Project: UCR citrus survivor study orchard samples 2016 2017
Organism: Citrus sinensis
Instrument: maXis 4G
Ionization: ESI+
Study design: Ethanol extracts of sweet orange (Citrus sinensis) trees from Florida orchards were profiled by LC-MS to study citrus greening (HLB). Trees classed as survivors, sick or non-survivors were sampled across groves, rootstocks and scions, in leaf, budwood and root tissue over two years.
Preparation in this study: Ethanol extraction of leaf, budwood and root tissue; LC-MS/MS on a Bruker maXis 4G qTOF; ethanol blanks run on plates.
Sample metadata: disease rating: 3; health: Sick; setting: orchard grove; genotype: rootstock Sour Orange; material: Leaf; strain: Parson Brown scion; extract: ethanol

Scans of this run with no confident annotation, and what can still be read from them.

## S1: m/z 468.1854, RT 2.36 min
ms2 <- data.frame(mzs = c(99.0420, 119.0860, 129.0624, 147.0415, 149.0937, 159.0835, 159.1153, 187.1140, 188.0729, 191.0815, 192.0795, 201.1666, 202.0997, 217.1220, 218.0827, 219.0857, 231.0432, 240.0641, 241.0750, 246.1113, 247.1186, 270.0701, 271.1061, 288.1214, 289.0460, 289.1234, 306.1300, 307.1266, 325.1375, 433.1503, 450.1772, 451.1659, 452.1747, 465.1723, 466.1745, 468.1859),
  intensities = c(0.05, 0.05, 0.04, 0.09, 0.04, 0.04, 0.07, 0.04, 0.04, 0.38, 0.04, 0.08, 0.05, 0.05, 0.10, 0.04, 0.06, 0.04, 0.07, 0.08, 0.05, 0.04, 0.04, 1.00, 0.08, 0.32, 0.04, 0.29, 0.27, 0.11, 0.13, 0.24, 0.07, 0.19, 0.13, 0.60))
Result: Formula candidates: C21H31N3O7P+ 0.14. Losses from the precursor: C6H12O6 to 288.1214. By mass alone: 159.1153 C12H15+.

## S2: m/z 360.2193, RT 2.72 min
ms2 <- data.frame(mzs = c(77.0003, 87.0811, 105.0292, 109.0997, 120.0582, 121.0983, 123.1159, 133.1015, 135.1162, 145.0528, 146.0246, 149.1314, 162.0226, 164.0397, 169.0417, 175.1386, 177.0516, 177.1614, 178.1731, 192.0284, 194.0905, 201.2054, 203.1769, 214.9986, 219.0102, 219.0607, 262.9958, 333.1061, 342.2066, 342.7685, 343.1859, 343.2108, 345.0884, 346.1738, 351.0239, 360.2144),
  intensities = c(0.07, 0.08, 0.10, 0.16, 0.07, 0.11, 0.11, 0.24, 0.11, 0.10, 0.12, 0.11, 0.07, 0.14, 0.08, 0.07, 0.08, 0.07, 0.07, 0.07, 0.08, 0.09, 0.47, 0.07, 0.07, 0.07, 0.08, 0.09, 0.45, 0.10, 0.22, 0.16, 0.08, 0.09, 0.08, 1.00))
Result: Losses from the precursor: H2O to 342.2066. By mass alone: 149.1314 C11H17+, 135.1162 C10H15+, 123.1159 C9H15+, 109.0997 C8H13+.

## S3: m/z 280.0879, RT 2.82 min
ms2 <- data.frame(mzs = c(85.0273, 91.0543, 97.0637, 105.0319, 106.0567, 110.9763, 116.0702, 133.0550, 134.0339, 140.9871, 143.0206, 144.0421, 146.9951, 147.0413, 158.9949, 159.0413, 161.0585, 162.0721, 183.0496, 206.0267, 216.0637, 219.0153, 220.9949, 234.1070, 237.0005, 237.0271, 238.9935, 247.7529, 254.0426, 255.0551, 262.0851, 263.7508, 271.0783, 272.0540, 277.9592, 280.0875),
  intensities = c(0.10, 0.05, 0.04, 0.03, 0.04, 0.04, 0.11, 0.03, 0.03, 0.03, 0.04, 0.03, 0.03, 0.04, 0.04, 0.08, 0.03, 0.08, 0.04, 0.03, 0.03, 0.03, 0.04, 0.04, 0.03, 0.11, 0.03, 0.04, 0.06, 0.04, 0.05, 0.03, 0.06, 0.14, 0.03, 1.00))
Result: By mass alone: 85.0273 C4H5O2+.

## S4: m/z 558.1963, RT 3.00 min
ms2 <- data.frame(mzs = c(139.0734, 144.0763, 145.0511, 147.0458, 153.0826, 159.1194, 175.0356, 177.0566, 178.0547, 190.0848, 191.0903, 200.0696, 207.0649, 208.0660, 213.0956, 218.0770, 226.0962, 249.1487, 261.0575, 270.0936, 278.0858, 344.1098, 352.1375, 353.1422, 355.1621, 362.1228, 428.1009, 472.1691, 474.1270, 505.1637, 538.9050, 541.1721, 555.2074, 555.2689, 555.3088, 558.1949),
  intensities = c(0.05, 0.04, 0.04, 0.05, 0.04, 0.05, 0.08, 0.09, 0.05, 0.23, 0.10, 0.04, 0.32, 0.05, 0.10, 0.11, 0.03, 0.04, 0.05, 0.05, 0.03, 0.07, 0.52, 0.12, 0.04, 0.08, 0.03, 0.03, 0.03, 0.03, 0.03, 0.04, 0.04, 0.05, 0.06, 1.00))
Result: Best ion formula, uncertain: C28H32NO11+. This scan alone may not settle the call. Confidence 0.74.
Peak assignments: 558.1949: C28H32NO11+ precursor | 505.1637: C25H29O11+ loss of C3H3N | 352.1375: C17H22NO7+ | 344.1098: C18H18NO6+ | 278.0858: C10H16NO8+ | 270.0936: C12H16NO6+ | 261.0575: C10H13O8+ | 213.0956: C7H17O7+ | 207.0649: C14H9NO+• | 200.0696: C12H10NO2+ | 190.0848: C11H12NO2+ | 177.0566: C13H7N+• | 139.0734: C8H11O2+

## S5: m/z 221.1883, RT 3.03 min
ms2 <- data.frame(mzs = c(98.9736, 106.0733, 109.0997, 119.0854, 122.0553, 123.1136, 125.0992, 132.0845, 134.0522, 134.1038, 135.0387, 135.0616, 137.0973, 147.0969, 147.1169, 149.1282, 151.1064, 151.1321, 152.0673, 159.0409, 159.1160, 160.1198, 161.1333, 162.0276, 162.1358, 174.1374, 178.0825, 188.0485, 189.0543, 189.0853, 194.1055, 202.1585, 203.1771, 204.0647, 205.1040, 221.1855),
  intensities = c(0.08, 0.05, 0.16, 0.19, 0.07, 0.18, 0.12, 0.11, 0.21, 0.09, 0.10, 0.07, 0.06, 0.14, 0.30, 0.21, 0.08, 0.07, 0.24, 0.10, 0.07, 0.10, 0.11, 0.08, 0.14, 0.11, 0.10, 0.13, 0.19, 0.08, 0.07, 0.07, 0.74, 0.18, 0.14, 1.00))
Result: Losses from the precursor: H2O to 203.1771. By mass alone: 119.0854 C9H11+, 109.0997 C8H13+.

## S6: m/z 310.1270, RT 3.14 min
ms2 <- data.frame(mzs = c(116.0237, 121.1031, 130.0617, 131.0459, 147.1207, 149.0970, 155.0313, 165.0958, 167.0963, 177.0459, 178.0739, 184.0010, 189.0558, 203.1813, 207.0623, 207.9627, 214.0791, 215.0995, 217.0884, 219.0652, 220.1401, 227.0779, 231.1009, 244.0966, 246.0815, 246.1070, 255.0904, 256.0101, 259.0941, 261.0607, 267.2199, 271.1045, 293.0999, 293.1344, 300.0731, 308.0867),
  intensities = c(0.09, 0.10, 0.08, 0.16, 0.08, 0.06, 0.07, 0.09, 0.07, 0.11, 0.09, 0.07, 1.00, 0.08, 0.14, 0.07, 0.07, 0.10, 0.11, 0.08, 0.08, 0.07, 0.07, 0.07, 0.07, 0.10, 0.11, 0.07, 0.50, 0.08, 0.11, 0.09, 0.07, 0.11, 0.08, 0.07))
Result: Tentatively diethyl 2-(2-nitro-1-phenylethyl)propanedioate, CCOC(=O)C(C(=O)OCC)C(C[N+](=O)[O-])c1ccccc1 (C15H19NO6, [M+H]+).

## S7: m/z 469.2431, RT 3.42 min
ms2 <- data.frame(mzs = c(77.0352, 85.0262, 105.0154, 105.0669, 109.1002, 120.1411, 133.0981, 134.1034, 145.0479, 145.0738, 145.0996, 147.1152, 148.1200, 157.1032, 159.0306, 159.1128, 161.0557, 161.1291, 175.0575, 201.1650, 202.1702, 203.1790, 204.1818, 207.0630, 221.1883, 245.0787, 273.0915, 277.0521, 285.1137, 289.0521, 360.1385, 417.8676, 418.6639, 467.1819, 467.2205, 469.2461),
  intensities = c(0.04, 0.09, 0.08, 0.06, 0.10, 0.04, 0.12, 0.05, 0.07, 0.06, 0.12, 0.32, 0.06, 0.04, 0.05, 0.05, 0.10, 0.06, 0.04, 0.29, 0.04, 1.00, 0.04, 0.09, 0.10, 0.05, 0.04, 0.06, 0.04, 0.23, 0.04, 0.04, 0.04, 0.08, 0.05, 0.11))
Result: By mass alone: 147.1152 C11H15+, 145.0996 C11H13+, 145.0738 C9H9N2+, 109.1002 C8H13+.

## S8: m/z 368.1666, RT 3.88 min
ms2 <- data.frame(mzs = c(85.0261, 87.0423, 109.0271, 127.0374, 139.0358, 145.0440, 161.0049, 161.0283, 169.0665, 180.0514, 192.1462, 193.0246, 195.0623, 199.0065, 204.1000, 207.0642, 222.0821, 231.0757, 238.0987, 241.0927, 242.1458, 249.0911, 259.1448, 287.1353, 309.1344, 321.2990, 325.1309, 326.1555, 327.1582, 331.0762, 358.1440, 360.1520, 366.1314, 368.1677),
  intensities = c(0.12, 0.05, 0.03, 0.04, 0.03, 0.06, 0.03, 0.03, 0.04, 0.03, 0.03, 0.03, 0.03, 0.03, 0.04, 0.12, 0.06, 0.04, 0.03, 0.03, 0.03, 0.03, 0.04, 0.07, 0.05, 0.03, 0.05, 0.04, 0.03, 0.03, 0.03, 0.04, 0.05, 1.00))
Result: Losses from the precursor: C2H2O to 326.1555. By mass alone: 87.0423 C4H7O2+.
